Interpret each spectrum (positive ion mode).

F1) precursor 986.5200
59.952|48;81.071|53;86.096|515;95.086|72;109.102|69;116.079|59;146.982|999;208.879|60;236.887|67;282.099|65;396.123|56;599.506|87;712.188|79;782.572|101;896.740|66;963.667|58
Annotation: Fragments with one fitting formula: 109.102 C8H13+, 95.086 C7H11+, 86.096 C5H12N+, 81.071 C6H9+. Often a marker: 86.096 (leucine or isoleucine immonium); isomers are possible. Eluted at 454 s.

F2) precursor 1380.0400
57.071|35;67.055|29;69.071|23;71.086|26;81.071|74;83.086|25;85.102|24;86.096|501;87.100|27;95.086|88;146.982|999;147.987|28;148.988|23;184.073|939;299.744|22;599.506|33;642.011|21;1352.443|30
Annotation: Fragments with one fitting formula: 95.086 C7H11+, 86.096 C5H12N+, 81.071 C6H9+. Eluted at 353 s.

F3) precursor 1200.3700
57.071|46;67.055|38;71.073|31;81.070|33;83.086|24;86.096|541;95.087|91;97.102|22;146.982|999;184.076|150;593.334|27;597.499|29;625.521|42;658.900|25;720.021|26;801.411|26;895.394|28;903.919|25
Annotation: Fragments with one fitting formula: 95.087 C7H11+, 86.096 C5H12N+. Eluted at 410 s.

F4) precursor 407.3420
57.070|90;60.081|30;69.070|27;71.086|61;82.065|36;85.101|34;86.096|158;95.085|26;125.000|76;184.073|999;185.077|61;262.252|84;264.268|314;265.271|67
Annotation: Fragments with one fitting formula: 86.096 C5H12N+, 71.086 C5H11+, 57.070 C4H9+. Eluted at 461 s.

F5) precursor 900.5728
55.055|53 <C4H7+>;57.071|57 <C4H9+>;67.055|47 <C5H7+>;69.071|58 <C5H9+>;71.086|49 <C5H11+>;72.992|33;83.086|46 <C6H11+>;85.102|36;86.096|767 <C5H12N+>;104.143|39;131.036|41;131.046|37;146.982|999 <C2H5NaO4P+>;184.074|328;649.528|146;729.107|51;737.793|46
Annotation: Tentative composition C49H84NNaO10P+. Another ion of the same compound would help confirm this. Estimated probability 0.84. Eluted at 362 s.

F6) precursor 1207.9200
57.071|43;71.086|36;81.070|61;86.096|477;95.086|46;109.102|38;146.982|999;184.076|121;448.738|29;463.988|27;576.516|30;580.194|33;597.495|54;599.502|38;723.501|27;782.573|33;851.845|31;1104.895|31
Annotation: Fragments with one fitting formula: 86.096 C5H12N+, 81.070 C6H9+. Eluted at 347 s.

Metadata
Organism or sample type: Homo sapiens
Mass spectrometer: Q Exactive
Preparation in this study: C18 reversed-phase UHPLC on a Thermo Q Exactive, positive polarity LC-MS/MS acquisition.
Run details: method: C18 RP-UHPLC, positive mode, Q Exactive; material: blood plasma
Data set: ONR HumanStudy
Repository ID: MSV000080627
